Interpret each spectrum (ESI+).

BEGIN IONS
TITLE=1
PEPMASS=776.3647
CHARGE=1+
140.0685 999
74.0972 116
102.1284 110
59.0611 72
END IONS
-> Small ions: 102.1284 C6H16N+, 74.0972 C4H12N+, 59.0611 C2H7N2+. It comes off at 4.2 min.

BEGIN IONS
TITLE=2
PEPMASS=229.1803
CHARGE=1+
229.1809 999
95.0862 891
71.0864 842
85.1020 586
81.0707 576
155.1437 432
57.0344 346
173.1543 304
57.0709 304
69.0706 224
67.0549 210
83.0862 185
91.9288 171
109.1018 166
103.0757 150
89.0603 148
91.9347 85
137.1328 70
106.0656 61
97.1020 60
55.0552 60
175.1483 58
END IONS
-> Fragments: 95.0862 C7H11+, 85.1020 C6H13+, 71.0864 C5H11+. Tentatively the lipid MG 10:0 (C13H26O4, [M+H-H2O]+). Confidence 0.56. It comes off at 5.1 min.

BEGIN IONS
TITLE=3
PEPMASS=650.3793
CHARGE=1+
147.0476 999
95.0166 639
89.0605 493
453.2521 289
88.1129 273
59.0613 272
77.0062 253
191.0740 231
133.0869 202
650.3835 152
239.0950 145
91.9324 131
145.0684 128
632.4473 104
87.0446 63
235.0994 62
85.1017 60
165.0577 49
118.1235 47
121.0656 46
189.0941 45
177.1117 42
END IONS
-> Small ions: 89.0605 C4H9O2+, 88.1129 C5H14N+, 87.0446 C4H7O2+, 85.1017 C6H13+, 59.0613 C2H7N2+. Often a marker: 89.0605 (polyethylene glycol unit); isomers are possible. It comes off at 3.6 min.

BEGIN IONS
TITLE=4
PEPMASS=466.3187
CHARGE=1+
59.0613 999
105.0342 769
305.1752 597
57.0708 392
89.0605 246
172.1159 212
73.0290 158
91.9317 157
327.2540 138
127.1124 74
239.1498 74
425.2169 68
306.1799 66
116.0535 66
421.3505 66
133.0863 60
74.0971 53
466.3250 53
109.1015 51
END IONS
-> C26H44NO6+; most likely C26H40O6 as [M+NH4]+. No structure assigned. Confidence 0.92. It comes off at 5.7 min.
Possible structures for C26H40O6 [M+NH4]+ (probability): 2,3-di(octanoyloxy)propyl benzoate, CCCCCCCC(=O)OCC(COC(=O)c1ccccc1)OC(=O)CCCCCCC 0.49; CCCCCCCC(=O)OCC(COC(=O)CCCCCCC)OC(=O)c1ccccc1 (in silico) 0.04; none of these 0.47

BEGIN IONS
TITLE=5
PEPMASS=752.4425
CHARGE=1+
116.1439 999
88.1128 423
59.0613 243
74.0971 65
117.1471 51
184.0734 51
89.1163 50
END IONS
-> Small ions: 116.1439 C7H18N+, 88.1128 C5H14N+, 74.0971 C4H12N+, 59.0613 C2H7N2+. It comes off at 5.4 min.

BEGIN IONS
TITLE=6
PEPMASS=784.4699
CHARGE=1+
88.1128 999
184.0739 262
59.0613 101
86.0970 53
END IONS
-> Small ions: 88.1128 C5H14N+, 86.0970 C5H12N+, 59.0613 C2H7N2+. It comes off at 5.6 min.

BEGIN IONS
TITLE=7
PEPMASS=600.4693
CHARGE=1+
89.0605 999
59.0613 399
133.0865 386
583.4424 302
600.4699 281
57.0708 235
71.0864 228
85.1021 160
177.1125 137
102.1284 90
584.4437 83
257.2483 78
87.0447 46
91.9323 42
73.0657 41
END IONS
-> Precursor loses NH3 to 583.4424. Fragment formulas: 133.0865 C6H13O3+, 89.0605 C4H9O2+. Likely Polidocanol, CCCCCCCCCCCCOCCOCCOCCOCCOCCOCCOCCOCCOCCO or a close isomer (C30H62O10, [M+NH4]+). Likely class: Organooxygen compounds. Confidence 0.90. It comes off at 3.7 min.
Possible structures for C30H62O10 [M+NH4]+ (probability): Polidocanol, CCCCCCCCCCCCOCCOCCOCCOCCOCCOCCOCCOCCOCCO 0.90; none of these 0.10

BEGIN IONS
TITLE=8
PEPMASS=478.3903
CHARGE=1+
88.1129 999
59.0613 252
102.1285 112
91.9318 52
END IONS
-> Peaks explained: 102.1285 C6H16N+, 88.1129 C5H14N+. Tentative composition C29H52NO4+. Likely class: Steroids and steroid derivatives. Confidence 0.68. It comes off at 4.8 min.

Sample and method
Species: Homo sapiens
MS platform: Q-Exactive
Preparation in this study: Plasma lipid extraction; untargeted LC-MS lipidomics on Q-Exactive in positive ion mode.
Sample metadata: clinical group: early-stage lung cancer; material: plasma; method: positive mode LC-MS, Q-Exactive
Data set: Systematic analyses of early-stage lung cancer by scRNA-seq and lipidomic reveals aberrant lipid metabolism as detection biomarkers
